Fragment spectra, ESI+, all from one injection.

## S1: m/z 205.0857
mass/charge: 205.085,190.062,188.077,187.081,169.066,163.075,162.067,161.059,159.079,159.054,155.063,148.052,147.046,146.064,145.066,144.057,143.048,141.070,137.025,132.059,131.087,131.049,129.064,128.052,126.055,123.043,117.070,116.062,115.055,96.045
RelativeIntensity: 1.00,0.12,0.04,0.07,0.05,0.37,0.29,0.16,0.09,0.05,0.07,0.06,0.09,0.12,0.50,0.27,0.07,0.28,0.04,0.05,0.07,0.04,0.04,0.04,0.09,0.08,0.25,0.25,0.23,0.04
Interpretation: Ion formula C12H13O3+; adduct and structure open. Observed at 3.9 min.
Annotated peaks: 115.055 C9H7+ loss of C3H6O3 | 116.062 C9H8+• | 117.070 C9H9+ loss of C3H4O3 | 131.049 C9H7O+ loss of C3H6O2 | 141.070 C11H9+ loss of CH2O2 + H2O | 143.048 C10H7O+ loss of C2H6O2 | 144.057 C10H8O+• | 148.052 C9H8O2+• | 159.079 C11H11O+ loss of CH2O2 | 161.059 C10H9O2+ loss of C2H4O | 162.067 C10H10O2+• | 163.075 C10H11O2+ loss of C2H2O | 190.062 C11H10O3+• | 205.085 C12H13O3+ (precursor)

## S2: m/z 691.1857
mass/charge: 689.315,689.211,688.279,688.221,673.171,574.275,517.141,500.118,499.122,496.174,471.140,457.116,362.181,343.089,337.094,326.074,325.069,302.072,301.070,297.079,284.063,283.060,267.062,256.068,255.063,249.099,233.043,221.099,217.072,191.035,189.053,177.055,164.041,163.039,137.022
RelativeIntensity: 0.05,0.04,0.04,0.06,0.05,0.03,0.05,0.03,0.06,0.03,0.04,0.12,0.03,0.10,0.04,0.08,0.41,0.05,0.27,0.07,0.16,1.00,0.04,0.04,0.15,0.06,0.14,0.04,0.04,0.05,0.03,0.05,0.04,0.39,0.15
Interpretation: Tentative composition C32H35O17+. Observed at 3.3 min.
Annotated peaks: 137.022 C7H5O3+ | 177.055 C10H9O3+ | 233.043 C12H9O5+ | 283.060 C16H11O5+ | 301.070 C16H13O6+ | 325.069 C18H13O6+ | 499.122 C25H23O11+

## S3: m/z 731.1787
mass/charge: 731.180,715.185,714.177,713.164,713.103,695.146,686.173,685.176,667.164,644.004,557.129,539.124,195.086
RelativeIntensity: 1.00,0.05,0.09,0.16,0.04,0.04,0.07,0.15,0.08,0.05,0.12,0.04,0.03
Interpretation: Ion C32H36NaO18+, likely [M+Na]+ of C32H36O18; structure open. Observed at 2.8 min.
Annotated peaks: 195.086 C7H15O6+ | 539.124 C20H27O17+ | 557.129 C27H25O13+ | 667.164 C31H32NaO15+ loss of CH2O2 + H2O | 685.176 C31H34NaO16+ loss of CH2O2 | 714.177 C32H35NaO17+• | 731.180 C32H36NaO18+ (precursor)
Candidates for C32H36O18 [M+Na]+, with the chance of each: O=C(OC1CC(O)(C(=O)O)CC(O)C1O)C1C(C(=O)OC2CC(O)(C(=O)O)CC(O)C2O)C(c2ccc(O)c(O)c2)C1c1ccc(O)c(O)c1 (0.48) | other (0.52)

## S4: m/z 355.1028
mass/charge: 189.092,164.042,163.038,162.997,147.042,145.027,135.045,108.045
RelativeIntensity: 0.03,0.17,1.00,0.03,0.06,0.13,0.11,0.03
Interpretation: Formula: undetermined. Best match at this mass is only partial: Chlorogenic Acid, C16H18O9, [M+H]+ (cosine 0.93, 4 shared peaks). Observed at 3.1 min.

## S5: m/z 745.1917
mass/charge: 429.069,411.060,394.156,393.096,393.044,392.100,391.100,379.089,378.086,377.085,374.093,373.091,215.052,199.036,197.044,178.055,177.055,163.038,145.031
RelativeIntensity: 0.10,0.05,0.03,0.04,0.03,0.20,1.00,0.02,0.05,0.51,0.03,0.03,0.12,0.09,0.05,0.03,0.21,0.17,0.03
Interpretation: Ion C33H38NaO18+, likely [M+Na]+ of C33H38O18; structure open. Likely class: Organooxygen compounds. Observed at 2.4 min.
Annotated peaks: 177.055 C10H9O3+ | 197.044 C9H9O5+ | 199.036 C10H8NaO3+ | 215.052 C7H12NaO6+ | 411.060 C10H19O17+

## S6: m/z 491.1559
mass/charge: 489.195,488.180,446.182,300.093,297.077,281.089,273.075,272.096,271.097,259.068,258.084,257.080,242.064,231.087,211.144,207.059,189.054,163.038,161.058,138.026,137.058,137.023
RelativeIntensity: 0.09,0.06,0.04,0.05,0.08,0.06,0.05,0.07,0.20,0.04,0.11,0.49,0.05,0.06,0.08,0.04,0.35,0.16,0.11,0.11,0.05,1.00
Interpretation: Tentative composition C24H27O11+. Observed at 3.3 min.
Annotated peaks: 137.023 C7H5O3+ | 189.054 C11H9O3+ | 257.080 C15H13O4+ | 271.097 C16H15O4+ | 273.075 C15H13O5+

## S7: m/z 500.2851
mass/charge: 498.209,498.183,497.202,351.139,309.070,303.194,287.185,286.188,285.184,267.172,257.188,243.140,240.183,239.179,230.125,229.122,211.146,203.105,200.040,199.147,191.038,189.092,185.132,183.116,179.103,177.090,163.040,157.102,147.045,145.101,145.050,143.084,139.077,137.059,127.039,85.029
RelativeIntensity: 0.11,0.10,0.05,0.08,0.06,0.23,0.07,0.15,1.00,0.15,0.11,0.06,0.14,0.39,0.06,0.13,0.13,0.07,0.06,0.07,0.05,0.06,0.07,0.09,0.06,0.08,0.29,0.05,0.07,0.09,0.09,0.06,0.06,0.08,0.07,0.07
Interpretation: Ion C25H42NO9+, likely [M+NH4]+ of C25H38O9; structure open. Observed at 3.8 min.

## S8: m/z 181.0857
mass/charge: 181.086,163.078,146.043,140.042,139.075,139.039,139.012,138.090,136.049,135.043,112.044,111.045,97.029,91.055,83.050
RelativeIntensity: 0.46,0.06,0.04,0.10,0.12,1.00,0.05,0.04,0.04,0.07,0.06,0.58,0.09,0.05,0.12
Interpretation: Tentative composition C10H13O3+. The call may need more than this one scan. Observed at 3.8 min.
Annotated peaks: 83.050 C5H7O+ loss of C5H6O2 | 97.029 C5H5O2+ loss of C5H8O | 111.045 C6H7O2+ loss of C4H6O | 139.039 C7H7O3+ loss of C3H6 | 139.075 C8H11O2+ loss of C2H2O | 181.086 C10H13O3+ (precursor)

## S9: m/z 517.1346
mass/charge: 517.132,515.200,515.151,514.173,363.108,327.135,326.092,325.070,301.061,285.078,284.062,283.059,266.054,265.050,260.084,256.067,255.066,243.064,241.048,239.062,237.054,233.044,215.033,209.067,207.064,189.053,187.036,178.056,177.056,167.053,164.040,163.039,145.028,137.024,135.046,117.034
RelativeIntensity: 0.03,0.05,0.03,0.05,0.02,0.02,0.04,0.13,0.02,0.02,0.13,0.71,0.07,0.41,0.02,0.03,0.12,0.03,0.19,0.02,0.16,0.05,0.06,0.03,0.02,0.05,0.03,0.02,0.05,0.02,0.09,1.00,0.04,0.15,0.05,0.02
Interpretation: Tentatively Isochlorogenic acid A, O=C(C=Cc1ccc(O)c(O)c1)OC1CC(O)(C(=O)O)CC(OC(=O)C=Cc2ccc(O)c(O)c2)C1O or a related isomer (C25H24O12, [M+H]+). Observed at 3.6 min.
Annotated peaks: 137.024 C7H5O3+ | 215.033 C12H7O4+ | 233.044 C12H9O5+ | 237.054 C15H9O3+ | 265.050 C16H9O4+ | 283.059 C16H11O5+ | 325.070 C18H13O6+ | 517.132 C25H25O12+ (precursor)
Candidates for C25H24O12 [M+H]+, with the chance of each: O=C(C=Cc1ccc2c(c1)OC(=O)CC(c1ccc(O)c(O)c1)O2)OC1CC(O)(C(=O)O)CC(O)C1O (in silico) (0.08) | Cynarin, O=C(C=Cc1ccc(O)c(O)c1)OC1CC(OC(=O)C=Cc2ccc(O)c(O)c2)(C(=O)O)CC(O)C1O (0.07) | 3,4-di-O-caffeoylquinic acid, O=C(C=Cc1ccc(O)c(O)c1)OC1CC(O)(C(=O)O)CC(O)C1OC(=O)C=Cc1ccc(O)c(O)c1 (0.06) | Isochlorogenic acid A, O=C(C=Cc1ccc(O)c(O)c1)OC1CC(O)(C(=O)O)CC(OC(=O)C=Cc2ccc(O)c(O)c2)C1O (0.05) | other (0.74)

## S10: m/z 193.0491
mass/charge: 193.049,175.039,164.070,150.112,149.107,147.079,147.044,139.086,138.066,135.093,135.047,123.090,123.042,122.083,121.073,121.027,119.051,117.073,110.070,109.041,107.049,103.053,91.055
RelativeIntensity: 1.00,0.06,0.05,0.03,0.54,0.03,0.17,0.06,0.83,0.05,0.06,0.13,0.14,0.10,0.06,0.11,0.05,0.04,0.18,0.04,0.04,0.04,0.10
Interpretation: Ion C10H9O4+, likely [M+H]+ of C10H8O4; structure open. Much of the strong signal is not assigned to this ion. Observed at 3.2 min.

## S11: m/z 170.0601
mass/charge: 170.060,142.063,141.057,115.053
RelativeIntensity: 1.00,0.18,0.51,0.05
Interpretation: Ion C11H8NO+, likely [M+H]+ of C11H7NO; structure open. Observed at 2.6 min.
Annotated peaks: 115.053 C9H7+ loss of C2HNO | 141.057 C10H7N+• | 170.060 C11H8NO+ (precursor)

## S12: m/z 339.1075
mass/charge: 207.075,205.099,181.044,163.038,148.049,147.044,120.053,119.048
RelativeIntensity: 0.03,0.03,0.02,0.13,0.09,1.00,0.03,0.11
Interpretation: Tentatively 4-P-Coumaroylquinic acid, O=C(C=Cc1ccc(O)cc1)OC1C(O)CC(O)(C(=O)O)CC1O or a related isomer (C16H18O8, [M+H]+). Observed at 2.9 min.
Annotated peaks: 147.044 C9H7O2+
Candidates for C16H18O8 [M+H]+, with the chance of each: O=C(C=Cc1ccc(O)cc1)OC1CC(O)(C(=O)O)CC(O)C1O (0.30) | 4-P-Coumaroylquinic acid, O=C(C=Cc1ccc(O)cc1)OC1C(O)CC(O)(C(=O)O)CC1O (0.12) | other (0.58)

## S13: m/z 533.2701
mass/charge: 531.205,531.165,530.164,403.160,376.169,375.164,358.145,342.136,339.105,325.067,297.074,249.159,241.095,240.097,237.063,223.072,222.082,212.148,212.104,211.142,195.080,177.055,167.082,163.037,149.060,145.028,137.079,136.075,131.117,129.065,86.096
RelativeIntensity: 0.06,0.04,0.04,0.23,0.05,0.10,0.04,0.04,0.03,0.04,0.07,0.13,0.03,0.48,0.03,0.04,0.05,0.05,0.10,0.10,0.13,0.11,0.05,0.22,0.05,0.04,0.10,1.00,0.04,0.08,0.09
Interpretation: Tentative composition C25H37N6O7+. Observed at 3.3 min.
Annotated peaks: 86.096 C5H12N+ | 129.065 C5H9N2O2+ | 131.117 C6H15N2O+ | 136.075 C8H10NO+ | 145.028 C9H5O2+ | 149.060 C9H9O2+ | 167.082 C8H11N2O2+ | 177.055 C10H9O3+ | 195.080 C14H11O+ | 211.142 C9H17N5O+• | 240.097 C10H14N3O4+ | 249.159 C14H21N2O2+ | 375.164 C18H23N4O5+ | 403.160 C19H23N4O6+

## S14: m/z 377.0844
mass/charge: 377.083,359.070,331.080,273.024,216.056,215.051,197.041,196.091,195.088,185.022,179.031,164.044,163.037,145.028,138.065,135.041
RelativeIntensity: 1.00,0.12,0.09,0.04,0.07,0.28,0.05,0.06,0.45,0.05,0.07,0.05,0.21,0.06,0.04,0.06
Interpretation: Ion formula C16H18NaO9+; adduct and structure open. Observed at 2.1 min.

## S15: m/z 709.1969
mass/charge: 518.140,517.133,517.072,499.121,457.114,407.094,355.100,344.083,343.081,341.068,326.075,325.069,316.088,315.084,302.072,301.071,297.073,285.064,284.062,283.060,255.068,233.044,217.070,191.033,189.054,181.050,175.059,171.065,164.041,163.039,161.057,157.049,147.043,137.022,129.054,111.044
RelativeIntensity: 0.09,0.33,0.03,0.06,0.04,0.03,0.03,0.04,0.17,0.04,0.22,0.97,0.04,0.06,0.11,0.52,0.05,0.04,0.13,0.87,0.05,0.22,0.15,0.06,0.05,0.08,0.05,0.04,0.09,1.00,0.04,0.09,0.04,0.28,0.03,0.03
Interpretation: Ion C32H37O18+, likely [M+H]+ of C32H36O18; structure open. Observed at 2.9 min.
Annotated peaks: 137.022 C7H5O3+ | 157.049 C7H9O4+ | 175.059 C7H11O5+ | 181.050 C9H9O4+ | 189.054 C11H9O3+ | 191.033 C10H7O4+ | 217.070 C9H13O6+ | 233.044 C12H9O5+ | 283.060 C16H11O5+ | 301.071 C16H13O6+ | 325.069 C18H13O6+ | 343.081 C18H15O7+ | 457.114 C23H21O10+ | 499.121 C25H23O11+ | 517.133 C25H25O12+

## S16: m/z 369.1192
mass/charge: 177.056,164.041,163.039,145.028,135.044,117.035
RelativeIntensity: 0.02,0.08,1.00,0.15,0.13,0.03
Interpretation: Ion C17H21O9+, likely [M+H]+ of C17H20O9; structure open. Likely class: Cinnamic acids and derivatives. Observed at 3.0 min.
Annotated peaks: 135.044 C8H7O2+ | 145.028 C9H5O2+
Candidates for C17H20O9 [M+H]+, with the chance of each: Methyl chlorogenate, COC(=O)C1(O)CC(O)C(O)C(OC(=O)C=Cc2ccc(O)c(O)c2)C1 (0.30) | Methyl-4-O-caffeoylquinate, COC(=O)C1(O)CC(O)C(OC(=O)C=Cc2ccc(O)c(O)c2)C(O)C1 (0.11) | 3-O-caffeoyl-1-methylquinic acid, COC1(C(=O)O)CC(O)C(O)C(OC(=O)C=Cc2ccc(O)c(O)c2)C1 (0.07) | COC1(C(=O)O)CC(O)C(OC(=O)C=Cc2ccc(O)c(O)c2)C(O)C1 (0.03) | COC1(C(=O)O)CCC(OC(=O)C=Cc2ccc(O)c(O)c2)C(O)C1O (0.03) | other (0.46)

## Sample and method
Source given for the study: food metagenome
Acquired on: maXis
Preparation in this study: Food samples extracted following Global FoodOmics protocol; analysed by untargeted LC-MS/MS on a maXis qTOF instrument; injection volume and dilution vary.
Sample metadata: method: dilution 1x; material: Brazilian coffee, pour-over
Data set: GFOP - subsets - Qemistree
Keywords: food, global foodomics
Accession: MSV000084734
